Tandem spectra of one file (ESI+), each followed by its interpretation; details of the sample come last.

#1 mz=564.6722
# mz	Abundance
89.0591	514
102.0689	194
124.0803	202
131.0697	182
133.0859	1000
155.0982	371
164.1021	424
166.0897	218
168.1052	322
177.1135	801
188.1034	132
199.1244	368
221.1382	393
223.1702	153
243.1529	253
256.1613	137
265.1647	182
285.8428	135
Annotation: Fragments with one fitting formula: 89.0591 C4H9O2+. Commonly read as 89.0591 (polyethylene glycol unit), though other structures fit. Retention 4.0 min.

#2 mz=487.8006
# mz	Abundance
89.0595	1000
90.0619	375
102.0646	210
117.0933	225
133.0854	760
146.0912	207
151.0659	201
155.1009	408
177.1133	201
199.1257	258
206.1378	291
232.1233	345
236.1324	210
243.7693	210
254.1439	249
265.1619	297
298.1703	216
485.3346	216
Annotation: Fragments with one fitting formula: 146.0912 C5H12N3O2+, 89.0595 C4H9O2+. Commonly read as 89.0595 (polyethylene glycol unit), though other structures fit. Retention 4.1 min.

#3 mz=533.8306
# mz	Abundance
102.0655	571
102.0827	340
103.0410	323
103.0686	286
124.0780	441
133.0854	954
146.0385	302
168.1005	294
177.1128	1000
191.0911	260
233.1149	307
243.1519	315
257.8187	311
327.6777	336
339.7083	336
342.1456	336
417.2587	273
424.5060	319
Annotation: No confident match or formula. Retention 4.1 min.

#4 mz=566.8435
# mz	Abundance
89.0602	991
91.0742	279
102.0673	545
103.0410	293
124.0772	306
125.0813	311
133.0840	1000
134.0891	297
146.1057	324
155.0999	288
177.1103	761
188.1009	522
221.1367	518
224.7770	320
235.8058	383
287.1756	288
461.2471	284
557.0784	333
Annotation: Fragments with one fitting formula: 91.0742 C4H11O2+, 89.0602 C4H9O2+. Commonly read as 89.0602 (polyethylene glycol unit), though other structures fit. Retention 4.2 min.

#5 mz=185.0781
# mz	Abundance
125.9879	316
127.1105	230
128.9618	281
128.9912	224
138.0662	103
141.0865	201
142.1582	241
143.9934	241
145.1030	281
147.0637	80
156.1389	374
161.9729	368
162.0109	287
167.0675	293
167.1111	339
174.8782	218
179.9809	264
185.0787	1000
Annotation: Precursor loses H2O to 167.0675. Retention 4.3 min.

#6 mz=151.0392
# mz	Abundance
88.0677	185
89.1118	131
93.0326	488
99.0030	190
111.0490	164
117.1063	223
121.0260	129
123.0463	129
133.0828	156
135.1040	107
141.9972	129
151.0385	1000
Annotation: C8H7O3+; most likely C8H6O3 as [M+H]+. No structure assigned. Retention 4.5 min.

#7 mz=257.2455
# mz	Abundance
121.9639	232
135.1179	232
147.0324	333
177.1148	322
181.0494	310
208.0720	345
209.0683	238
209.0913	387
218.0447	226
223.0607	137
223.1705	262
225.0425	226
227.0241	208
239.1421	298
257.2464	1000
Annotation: Tentative composition C16H33O2+. This scan alone may not settle the call. Some main peaks are unassigned, so the spectrum may be mixed. Retention 4.6 min.

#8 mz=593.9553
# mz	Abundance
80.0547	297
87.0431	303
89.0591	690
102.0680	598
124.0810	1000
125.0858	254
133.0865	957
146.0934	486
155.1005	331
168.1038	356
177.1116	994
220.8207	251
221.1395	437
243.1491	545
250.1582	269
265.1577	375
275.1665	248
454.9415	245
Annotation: Fragments with one fitting formula: 89.0591 C4H9O2+, 87.0431 C4H7O2+. Commonly read as 89.0591 (polyethylene glycol unit), though other structures fit. Retention 4.7 min.

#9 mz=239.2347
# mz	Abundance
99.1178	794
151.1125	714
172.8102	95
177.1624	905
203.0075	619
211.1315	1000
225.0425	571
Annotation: No confident match or formula. Retention 5.0 min.

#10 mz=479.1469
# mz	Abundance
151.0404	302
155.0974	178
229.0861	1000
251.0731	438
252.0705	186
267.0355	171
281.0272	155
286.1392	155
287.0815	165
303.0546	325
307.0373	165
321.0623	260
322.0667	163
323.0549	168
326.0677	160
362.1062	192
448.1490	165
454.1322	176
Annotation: Composition C28H24NaO6+; not identified further. This ion alone may not settle the call. Some main peaks are unassigned, so the spectrum may be mixed. Retention 5.6 min.

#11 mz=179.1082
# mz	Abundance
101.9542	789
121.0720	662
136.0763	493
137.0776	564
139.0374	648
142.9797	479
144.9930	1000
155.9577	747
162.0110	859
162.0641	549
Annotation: Tentative composition C11H15O2+. Possibly formed in the source. Some main peaks are unassigned, so the spectrum may be mixed. Retention 6.1 min.

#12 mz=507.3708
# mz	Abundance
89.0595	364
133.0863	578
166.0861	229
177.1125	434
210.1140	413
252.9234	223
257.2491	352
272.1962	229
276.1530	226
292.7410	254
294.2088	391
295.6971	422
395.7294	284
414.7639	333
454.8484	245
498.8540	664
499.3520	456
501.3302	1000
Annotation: Fragments with one fitting formula: 89.0595 C4H9O2+. Commonly read as 89.0595 (polyethylene glycol unit), though other structures fit. Retention 6.7 min.

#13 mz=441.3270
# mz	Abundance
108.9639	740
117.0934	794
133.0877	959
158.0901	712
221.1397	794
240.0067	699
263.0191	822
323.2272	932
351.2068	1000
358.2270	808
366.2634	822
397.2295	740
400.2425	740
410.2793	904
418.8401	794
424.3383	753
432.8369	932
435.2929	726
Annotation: No annotation. Retention 6.8 min.

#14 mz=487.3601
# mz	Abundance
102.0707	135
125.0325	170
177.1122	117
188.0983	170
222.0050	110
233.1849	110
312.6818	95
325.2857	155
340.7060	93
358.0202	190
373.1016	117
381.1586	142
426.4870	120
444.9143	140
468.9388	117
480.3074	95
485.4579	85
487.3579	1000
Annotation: Tentative composition C25H52NaO7+. This ion alone may not settle the call. Some main peaks are unassigned, so the spectrum may be mixed. Retention 6.8 min.

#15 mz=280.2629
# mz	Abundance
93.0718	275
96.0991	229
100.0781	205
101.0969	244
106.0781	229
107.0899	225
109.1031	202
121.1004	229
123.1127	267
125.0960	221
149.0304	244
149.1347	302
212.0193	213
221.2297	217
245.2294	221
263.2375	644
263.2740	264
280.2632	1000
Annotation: A weak lead: FA 18:2 amide, C18H33NO, [M+H]+. Some main peaks are unassigned, so the spectrum may be mixed. Retention 7.0 min.

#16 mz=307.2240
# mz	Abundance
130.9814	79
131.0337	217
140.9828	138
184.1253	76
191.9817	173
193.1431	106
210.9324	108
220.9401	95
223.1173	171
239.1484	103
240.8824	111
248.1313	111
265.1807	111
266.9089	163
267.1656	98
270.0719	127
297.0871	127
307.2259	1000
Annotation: Tentative composition C17H32NaO3+. This ion alone may not settle the call. Some main peaks are unassigned, so the spectrum may be mixed. Retention 7.1 min.

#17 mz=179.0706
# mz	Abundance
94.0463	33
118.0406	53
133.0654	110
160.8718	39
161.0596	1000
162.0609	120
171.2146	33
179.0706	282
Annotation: Tentatively 4-Methoxycinnamic acid, COc1ccc(C=CC(=O)O)cc1 (C10H10O3, [M+H]+). Class: Cinnamic acids and derivatives. This scan alone may not settle the call. (p = 0.64). Retention 7.4 min.
Fragment ions: 179.0706 precursor | 161.0596 C10H9O2+ (H2O lost) | 133.0654 C9H9O+ (CH2O2 lost)
Chance of each structure for C10H10O3 [M+H]+: 4-Methoxycinnamic acid, COc1ccc(C=CC(=O)O)cc1: 0.64 | other: 0.36

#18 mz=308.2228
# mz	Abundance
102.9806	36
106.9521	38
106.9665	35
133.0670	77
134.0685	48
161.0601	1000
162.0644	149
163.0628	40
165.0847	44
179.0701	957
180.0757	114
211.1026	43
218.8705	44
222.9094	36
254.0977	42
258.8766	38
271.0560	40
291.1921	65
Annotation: Tentatively Octinoxate, CCCCC(CC)COC(=O)C=Cc1ccc(OC)cc1 (C18H26O3, [M+NH4]+). This ion alone may not settle the call. (p = 0.57). Retention 7.4 min.
Fragment ions: 179.0701 C10H11O3+ | 161.0601 C10H9O2+

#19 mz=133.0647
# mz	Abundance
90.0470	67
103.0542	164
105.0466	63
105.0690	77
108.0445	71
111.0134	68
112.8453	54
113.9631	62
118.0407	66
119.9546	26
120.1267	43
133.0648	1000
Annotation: Composition C9H9O+; not identified further. Possibly formed in the source. Retention 7.5 min.

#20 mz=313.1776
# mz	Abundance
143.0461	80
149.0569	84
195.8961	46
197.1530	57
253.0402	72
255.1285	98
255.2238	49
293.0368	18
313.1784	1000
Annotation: Composition C18H26NaO3+; not identified further. This ion alone may not settle the call. Retention 7.5 min.

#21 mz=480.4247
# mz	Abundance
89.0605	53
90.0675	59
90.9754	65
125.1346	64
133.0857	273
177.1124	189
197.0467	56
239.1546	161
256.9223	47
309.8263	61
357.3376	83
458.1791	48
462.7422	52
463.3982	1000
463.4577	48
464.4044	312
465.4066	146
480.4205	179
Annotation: Tentative composition C26H58NO6+. This ion alone may not settle the call. (p = 0.74). Retention 8.3 min.
Fragment ions: 480.4205 precursor | 463.3982 C26H55O6+ (NH3 lost)

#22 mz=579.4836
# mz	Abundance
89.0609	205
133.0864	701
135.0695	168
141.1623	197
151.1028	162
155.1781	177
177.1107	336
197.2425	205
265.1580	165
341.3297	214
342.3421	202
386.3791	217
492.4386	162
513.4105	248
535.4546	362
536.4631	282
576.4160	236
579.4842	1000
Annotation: Tentative composition C32H67O8+. Retention 8.9 min.

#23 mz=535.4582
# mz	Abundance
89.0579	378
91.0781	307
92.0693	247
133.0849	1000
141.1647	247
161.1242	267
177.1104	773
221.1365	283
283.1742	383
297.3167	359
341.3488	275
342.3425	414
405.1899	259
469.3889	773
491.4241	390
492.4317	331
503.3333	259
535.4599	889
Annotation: Tentative composition C30H63O7+. Retention 8.9 min.

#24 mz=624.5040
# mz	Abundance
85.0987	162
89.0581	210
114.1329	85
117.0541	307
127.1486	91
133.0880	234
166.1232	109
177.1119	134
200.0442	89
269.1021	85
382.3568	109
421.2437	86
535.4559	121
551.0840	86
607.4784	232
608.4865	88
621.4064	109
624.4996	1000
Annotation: Precursor loses NH3 to 607.4784. Fragments with one fitting formula: 127.1486 C9H19+, 117.0541 C5H9O3+. Retention 9.0 min.

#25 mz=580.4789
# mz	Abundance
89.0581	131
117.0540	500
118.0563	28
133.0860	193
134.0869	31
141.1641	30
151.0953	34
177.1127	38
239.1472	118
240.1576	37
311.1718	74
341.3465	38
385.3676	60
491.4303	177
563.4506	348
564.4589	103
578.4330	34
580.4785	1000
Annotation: Tentative composition C31H66NO8+. (p = 0.57). Retention 9.0 min.
Fragment ions: 580.4785 precursor | 563.4506 C31H63O8+ (NH3 lost) | 491.4303 C28H59O6+ (C3H7NO2 lost) | 385.3676 C24H49O3+ | 311.1718 C13H27O8+ | 240.1576 C13H22NO3+ | 239.1472 C10H23O6+ | 151.0953 C6H15O4+ | 141.1641 C10H21+ | 117.0540 C5H9O3+

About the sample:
Source given for the study: Homo sapiens
Instrument: maXis
Study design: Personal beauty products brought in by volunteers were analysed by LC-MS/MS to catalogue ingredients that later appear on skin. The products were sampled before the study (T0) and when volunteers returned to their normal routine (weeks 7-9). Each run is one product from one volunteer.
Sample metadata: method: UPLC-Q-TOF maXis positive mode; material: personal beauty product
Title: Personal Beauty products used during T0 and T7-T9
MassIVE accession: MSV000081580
